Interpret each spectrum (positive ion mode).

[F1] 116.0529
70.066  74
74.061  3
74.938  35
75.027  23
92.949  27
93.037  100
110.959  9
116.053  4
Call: Tentative composition C5H10NS+. The call may need more than this one scan. Some main peaks are unassigned, so the spectrum may be mixed. Eluted at 427 s.

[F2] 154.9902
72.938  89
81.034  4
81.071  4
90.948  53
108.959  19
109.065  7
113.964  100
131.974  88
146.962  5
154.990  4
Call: Likely inorganic or metal-containing ion. Eluted at 428 s.

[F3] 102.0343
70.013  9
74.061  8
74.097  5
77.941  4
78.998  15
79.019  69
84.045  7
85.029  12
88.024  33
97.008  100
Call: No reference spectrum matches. Formula: undetermined. Eluted at 428 s.

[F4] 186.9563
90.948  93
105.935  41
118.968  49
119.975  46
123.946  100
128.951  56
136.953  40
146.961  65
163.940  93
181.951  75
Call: Likely inorganic or metal-containing ion. Eluted at 429 s.

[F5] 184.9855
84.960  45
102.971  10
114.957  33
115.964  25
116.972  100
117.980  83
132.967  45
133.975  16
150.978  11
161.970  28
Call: Likely inorganic or metal-containing ion. Eluted at 431 s.

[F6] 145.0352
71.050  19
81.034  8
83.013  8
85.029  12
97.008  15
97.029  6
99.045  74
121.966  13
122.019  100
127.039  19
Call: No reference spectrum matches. Formula: undetermined. Eluted at 431 s.

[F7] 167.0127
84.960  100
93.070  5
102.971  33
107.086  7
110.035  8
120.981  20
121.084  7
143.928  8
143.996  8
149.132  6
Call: Likely calcium adduct ion: CaC5H7N2O2+. Eluted at 431 s.

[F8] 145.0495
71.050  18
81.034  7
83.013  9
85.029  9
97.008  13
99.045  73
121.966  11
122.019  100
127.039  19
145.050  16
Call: Ion formula C6H9O4+; adduct and structure open. Eluted at 432 s.

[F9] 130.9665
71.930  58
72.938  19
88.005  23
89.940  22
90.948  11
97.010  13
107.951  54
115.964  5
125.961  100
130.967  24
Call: Likely inorganic or metal-containing ion. Eluted at 433 s.

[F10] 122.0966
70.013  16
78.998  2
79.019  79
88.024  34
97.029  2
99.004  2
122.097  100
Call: Tentative composition C8H12N+. The call may need more than this one scan. Eluted at 433 s.

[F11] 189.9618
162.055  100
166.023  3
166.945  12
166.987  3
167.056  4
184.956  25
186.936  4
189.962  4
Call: Likely inorganic or metal-containing ion. This scan alone may not settle the call. Eluted at 434 s.

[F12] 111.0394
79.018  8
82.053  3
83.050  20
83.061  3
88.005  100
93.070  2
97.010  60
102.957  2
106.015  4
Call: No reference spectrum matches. Formula: undetermined. Eluted at 435 s.

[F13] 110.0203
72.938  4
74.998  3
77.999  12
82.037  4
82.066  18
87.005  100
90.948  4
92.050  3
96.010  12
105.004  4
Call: Likely magnesium adduct ion: MgC2H4N3O+. This scan alone may not settle the call. Eluted at 435 s.

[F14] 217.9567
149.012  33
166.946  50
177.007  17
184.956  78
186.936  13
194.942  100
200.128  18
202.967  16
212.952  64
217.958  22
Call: Likely inorganic or metal-containing ion. Eluted at 437 s.

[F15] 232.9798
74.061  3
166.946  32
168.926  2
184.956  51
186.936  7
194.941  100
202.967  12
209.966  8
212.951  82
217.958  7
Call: Likely inorganic or metal-containing ion. Eluted at 439 s.

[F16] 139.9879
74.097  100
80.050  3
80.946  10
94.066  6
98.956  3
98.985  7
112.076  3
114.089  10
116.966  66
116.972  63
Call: Likely inorganic or metal-containing ion. This scan alone may not settle the call. Eluted at 439 s.

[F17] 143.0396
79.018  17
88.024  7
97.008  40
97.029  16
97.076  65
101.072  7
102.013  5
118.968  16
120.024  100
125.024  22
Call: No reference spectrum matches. Formula: undetermined. Eluted at 440 s.

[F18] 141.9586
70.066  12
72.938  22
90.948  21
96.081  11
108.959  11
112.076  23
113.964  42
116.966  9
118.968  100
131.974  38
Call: Likely chromium adduct ion: CrC2H4NO3+. Eluted at 440 s.

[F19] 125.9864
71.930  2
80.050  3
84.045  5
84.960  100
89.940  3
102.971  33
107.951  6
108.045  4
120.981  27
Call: Likely calcium adduct ion: CaC3H4NO2+. Eluted at 441 s.

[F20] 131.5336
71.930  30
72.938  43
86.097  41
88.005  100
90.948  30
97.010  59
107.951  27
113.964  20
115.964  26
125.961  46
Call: Likely inorganic or metal-containing ion. This scan alone may not settle the call. Eluted at 442 s.

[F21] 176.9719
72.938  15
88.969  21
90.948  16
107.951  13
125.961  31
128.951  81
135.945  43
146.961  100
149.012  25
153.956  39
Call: Likely inorganic or metal-containing ion. Eluted at 443 s.

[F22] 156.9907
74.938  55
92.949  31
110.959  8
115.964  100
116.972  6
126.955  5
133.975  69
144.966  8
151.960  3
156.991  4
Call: Likely inorganic or metal-containing ion. Eluted at 443 s.

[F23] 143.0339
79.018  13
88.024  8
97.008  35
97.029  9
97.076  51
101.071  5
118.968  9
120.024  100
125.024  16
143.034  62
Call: Ion C6H7O4+, likely [M+H]+ of C6H6O4; structure open. Some main peaks are unassigned, so the spectrum may be mixed. Eluted at 444 s.

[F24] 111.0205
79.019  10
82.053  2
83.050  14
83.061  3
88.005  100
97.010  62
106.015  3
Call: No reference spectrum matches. Formula: undetermined. Eluted at 444 s.

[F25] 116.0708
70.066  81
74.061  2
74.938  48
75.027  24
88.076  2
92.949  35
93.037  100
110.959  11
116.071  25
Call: Ion formula C5H10NO2+; adduct and structure open. Some main peaks are unassigned, so the spectrum may be mixed. Eluted at 445 s.

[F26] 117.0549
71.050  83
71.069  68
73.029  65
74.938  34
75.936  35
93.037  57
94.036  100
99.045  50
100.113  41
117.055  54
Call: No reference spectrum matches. Formula: undetermined. Losses from the precursor: H2O to 99.045, CH2O2 to 71.050. Low-mass fragments fit 99.045 C5H7O2+, 73.029 C3H5O2+, 71.050 C4H7O+. Eluted at 445 s.

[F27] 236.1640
86.097  69 (C5H12N+)
100.113  43 (C6H14N+)
101.120  7
107.049  5 (C7H7O+)
135.044  31 (C8H7O2+)
177.055  40
184.956  6
194.941  10
212.951  9
236.164  100 (precursor)
Call: Tentative composition C14H22NO2+. Eluted at 446 s.
Candidates for C14H22NO2 [M]+, with the chance of each: (4-carboxyphenyl)methyl-triethylazanium, CC[N+](CC)(CC)Cc1ccc(C(=O)O)cc1 (0.10); [carboxy(phenyl)methyl]-triethylazanium, CC[N+](CC)(CC)C(C(=O)O)c1ccccc1 (0.07); other (0.83)

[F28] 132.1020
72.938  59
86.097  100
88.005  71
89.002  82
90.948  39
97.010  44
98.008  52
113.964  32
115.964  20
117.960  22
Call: Ion C6H14NO2+, likely [M+H]+ of C6H13NO2; structure open. Some main peaks are unassigned, so the spectrum may be mixed. Eluted at 446 s.

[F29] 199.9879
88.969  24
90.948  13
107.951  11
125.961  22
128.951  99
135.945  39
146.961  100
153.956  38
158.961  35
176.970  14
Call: Likely inorganic or metal-containing ion. Eluted at 446 s.

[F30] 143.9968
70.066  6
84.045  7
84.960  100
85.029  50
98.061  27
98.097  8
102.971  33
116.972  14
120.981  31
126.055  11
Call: Likely inorganic or metal-containing ion. This scan alone may not settle the call. Eluted at 447 s.

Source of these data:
Mass spectrometer: Q Exactive
Study design: Streptomyces species, including clavulanic acid producers, were grown on solid media and extracted with methanol (M) or PBS. Extracts were compared by untargeted LC-MS/MS to link metabolites to biosynthetic gene clusters. Runs include overexpression and knockout strains versus wild type, several media, environmental samples, media controls and blanks.
Run details: run type: blank
Data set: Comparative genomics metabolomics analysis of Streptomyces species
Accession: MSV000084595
